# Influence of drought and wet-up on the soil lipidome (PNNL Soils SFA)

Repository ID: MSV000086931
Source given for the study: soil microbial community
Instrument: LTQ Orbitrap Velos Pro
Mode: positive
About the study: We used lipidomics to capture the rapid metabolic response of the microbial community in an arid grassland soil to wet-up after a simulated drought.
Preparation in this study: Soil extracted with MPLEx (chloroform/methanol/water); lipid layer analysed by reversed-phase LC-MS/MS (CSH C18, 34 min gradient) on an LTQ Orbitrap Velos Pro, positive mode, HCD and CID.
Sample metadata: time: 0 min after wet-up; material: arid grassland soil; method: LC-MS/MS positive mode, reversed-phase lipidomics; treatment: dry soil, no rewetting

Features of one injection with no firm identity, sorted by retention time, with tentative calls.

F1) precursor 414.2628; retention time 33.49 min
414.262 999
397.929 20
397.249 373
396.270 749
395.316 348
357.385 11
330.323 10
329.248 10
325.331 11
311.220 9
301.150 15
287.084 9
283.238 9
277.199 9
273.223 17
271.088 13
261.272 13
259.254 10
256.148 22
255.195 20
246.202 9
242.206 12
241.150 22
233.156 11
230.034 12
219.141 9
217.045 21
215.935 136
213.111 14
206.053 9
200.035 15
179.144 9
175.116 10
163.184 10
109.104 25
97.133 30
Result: Composition C25H36NO4+; not identified further. This scan alone may not settle the call. Much of the strong signal is not assigned to this ion.

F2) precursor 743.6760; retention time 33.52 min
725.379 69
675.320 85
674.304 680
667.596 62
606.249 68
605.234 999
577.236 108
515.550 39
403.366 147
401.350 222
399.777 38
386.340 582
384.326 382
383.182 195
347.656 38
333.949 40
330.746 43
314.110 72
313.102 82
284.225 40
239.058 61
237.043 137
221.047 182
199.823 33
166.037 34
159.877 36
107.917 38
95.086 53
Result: Best ion formula, uncertain: C49H88N2NaO+. This scan alone may not settle the call.

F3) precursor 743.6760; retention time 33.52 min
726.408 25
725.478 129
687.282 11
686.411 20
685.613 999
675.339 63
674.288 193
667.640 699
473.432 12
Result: Best ion formula, uncertain: C49H88N2NaO+. This scan alone may not settle the call.

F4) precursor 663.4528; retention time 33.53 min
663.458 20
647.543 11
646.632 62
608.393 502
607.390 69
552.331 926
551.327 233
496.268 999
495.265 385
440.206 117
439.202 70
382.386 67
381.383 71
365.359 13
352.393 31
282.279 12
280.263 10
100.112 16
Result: Composition C42H64O4P+; not identified further.

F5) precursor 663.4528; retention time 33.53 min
647.573 17
646.691 107
645.713 44
629.597 27
609.045 42
608.435 999 C39H61O3P+•
607.622 209
606.462 12
552.376 152
551.446 49
Result: Likely Tris(2,4-di-tert-butylphenyl)phosphate, CC(C)(C)c1ccc(OP(=O)(Oc2ccc(C(C)(C)C)cc2C(C)(C)C)Oc2ccc(C(C)(C)C)cc2C(C)(C)C)c(C(C)(C)C)c1 (C42H63O4P, [M+H]+). Likely class: Organic phosphoric acids and derivatives. This scan alone may not settle the call.
Candidates for C42H63O4P [M+H]+, with the chance of each: Tris(2,4-di-tert-butylphenyl)phosphate, CC(C)(C)c1ccc(OP(=O)(Oc2ccc(C(C)(C)C)cc2C(C)(C)C)Oc2ccc(C(C)(C)C)cc2C(C)(C)C)c(C(C)(C)C)c1, p=0.77 | not listed, p=0.23

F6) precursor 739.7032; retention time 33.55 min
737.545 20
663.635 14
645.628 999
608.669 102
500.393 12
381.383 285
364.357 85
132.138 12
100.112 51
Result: Formula candidates: C49H91N2O2+ (87% of fragment height). Assuming C49H91N2O2+: assigned ions: 645.628 C42H81N2O2+, 608.669 C41H86NO+, 381.383 C24H49N2O+, 364.357 C24H46NO+, 100.112 C6H14N+.

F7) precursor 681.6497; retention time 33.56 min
645.628 999 C42H81N2O2+ loss of 2 H2O
627.617 18
384.325 18
381.383 821 C24H49N2O+
364.357 207 C24H46NO+
100.112 124 C6H14N+
Result: [M+H]+ of C42H84N2O4; a weak lead is CCCCCCC(O)CCCCCCCCCCC(=O)NCCCCCCNC(=O)CCCCCCCCCCC(O)CCCCCC or something close to it. Likely class: Fatty Acyls.
Candidates for C42H84N2O4 [M+H]+, with the chance of each: CCCCCCC(O)CCCCCCCCCCC(=O)NCCCCCCNC(=O)CCCCCCCCCCC(O)CCCCCC, p=0.58 | not listed, p=0.42

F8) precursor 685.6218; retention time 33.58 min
685.613 18
667.643 36
649.635 18
403.367 117 C26H47N2O+
401.352 131 C26H45N2O+
386.341 999 C26H44NO+
384.325 631 C26H42NO+
367.298 26
355.299 73 C25H39O+
300.288 12
283.282 16
282.279 26
264.268 10
145.101 12
131.085 30
122.096 15
117.070 13
105.069 79 C8H9+
Result: Best ion formula, uncertain: C44H81N2O3+.
Candidates for C44H80N2O3 [M+H]+, with the chance of each: CCCCCCCCCCCCCCCCCC(=O)NCc1cccc(CNC(=O)CCCCCCCCCCC(O)CCCCCC)c1, p=0.15 | CCCCCCCCCCCCCCCCCC(=O)NCc1ccc(CNC(=O)CCCCCCCCCCC(O)CCCCCC)cc1 (in silico), p=0.04 | not listed, p=0.81

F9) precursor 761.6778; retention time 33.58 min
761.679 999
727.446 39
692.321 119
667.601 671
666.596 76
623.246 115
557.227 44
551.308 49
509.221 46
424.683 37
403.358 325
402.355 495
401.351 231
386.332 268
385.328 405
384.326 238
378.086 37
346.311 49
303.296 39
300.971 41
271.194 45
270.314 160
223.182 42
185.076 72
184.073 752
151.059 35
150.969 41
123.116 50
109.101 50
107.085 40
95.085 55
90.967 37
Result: Small ions: 123.116 C9H15+, 109.101 C8H13+, 107.085 C8H11+, 95.085 C7H11+.

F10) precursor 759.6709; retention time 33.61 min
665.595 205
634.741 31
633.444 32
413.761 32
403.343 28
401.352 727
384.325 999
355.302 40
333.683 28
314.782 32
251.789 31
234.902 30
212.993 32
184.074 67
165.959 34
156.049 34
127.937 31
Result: Formula candidates: C44H92N2O5P+ (60% of fragment height).

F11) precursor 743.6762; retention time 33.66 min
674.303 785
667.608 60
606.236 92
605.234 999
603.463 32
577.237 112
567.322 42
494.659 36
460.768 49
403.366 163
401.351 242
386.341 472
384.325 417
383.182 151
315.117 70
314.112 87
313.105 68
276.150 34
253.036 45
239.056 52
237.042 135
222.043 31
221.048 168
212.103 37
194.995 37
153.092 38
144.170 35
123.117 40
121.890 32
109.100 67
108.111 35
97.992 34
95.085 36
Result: Best ion formula, uncertain: C49H88N2NaO+. This scan alone may not settle the call.

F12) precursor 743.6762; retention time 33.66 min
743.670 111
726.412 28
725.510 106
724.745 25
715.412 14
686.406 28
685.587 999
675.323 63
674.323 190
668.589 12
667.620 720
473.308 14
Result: Best ion formula, uncertain: C49H88N2NaO+. This scan alone may not settle the call. Much of the strong signal is not assigned to this ion.

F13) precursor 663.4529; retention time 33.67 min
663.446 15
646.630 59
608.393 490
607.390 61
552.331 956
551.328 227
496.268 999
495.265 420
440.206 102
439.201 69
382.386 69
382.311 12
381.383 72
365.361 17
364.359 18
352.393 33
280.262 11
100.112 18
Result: Composition C42H64O4P+; not identified further. Much of the strong signal is not assigned to this ion.

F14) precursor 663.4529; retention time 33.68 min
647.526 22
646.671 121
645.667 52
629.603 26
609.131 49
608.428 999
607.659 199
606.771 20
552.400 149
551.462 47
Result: Composition C42H64O4P+; not identified further. This scan alone may not settle the call.

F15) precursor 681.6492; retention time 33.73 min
645.628 999 C42H81N2O2+ loss of 2 H2O
627.618 18
384.325 20
381.383 823 C24H49N2O+
364.357 209 C24H46NO+
100.112 128 C6H14N+
Result: [M+H]+ of C42H84N2O4; a weak lead is CCCCCCC(O)CCCCCCCCCCC(=O)NCCCCCCNC(=O)CCCCCCCCCCC(O)CCCCCC or something close to it. Likely class: Fatty Acyls.
Candidates for C42H84N2O4 [M+H]+, with the chance of each: CCCCCCC(O)CCCCCCCCCCC(=O)NCCCCCCNC(=O)CCCCCCCCCCC(O)CCCCCC, p=0.58 | not listed, p=0.42
